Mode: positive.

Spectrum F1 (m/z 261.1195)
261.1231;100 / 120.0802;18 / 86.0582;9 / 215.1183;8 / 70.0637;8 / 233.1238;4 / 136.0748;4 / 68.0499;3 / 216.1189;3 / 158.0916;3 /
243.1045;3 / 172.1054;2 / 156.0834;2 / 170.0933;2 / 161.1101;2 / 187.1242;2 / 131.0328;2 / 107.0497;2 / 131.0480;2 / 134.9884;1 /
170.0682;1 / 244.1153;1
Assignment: C14H17N2O3+; most likely C14H16N2O3 as [M+H]+. No structure assigned. Likely class: Carboxylic acids and derivatives. RT = 1.0 min.
Peak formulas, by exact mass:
- 68.0499 = C4H6N+
- 70.0637 = C4H8N+
- 86.0582 = C4H8NO+
- 107.0497 = C7H7O+
- 120.0802 = C8H10N+
- 131.0480 = C9H7O+
- 136.0748 = C8H10NO+
- 187.1242 = C12H15N2+ (loss of C2H2O3)
- 215.1183 = C13H15N2O+ (loss of CH2O2)
- 261.1231 = C14H17N2O3+ (precursor)
Candidates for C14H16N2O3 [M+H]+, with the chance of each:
- cyclo(-L-Phe-D-6-Hyp), O=C1C(Cc2ccccc2)N=C(O)C2(O)CCCN12: 0.15
- cyclo(Phe-4-Hyp), O=C1C(Cc2ccccc2)N=C(O)C2CC(O)CN12: 0.15
- cyclo(tyrosyl-prolyl), O=C1NC(Cc2ccc(O)cc2)C(=O)N2CCCC12: 0.09
- something else: 0.61

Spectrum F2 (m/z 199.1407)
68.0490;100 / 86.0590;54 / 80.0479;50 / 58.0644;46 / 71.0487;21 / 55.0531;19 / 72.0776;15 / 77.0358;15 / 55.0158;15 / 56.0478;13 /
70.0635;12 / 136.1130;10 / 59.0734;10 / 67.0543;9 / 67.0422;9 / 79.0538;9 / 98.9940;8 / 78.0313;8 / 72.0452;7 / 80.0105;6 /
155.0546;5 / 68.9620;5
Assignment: Low-mass fragments fit 70.0635 C4H8N+, 58.0644 C3H8N+, 56.0478 C3H6N+. RT = 1.0 min

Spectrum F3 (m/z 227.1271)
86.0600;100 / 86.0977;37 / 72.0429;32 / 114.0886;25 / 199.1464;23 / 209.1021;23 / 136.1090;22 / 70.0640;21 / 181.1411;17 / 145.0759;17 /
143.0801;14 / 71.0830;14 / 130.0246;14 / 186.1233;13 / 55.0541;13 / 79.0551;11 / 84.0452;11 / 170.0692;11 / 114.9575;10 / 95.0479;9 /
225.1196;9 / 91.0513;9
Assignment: Low-mass fragments fit 86.0977 C5H12N+, 79.0551 C6H7+, 70.0640 C4H8N+, 55.0541 C4H7+. Tentative formulas, best first: C13H15N4+, score 0.13. RT = 1.2 min

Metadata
Species: Antarctic bacteria
Mass spectrometer: Agilent QTOF
Dataset: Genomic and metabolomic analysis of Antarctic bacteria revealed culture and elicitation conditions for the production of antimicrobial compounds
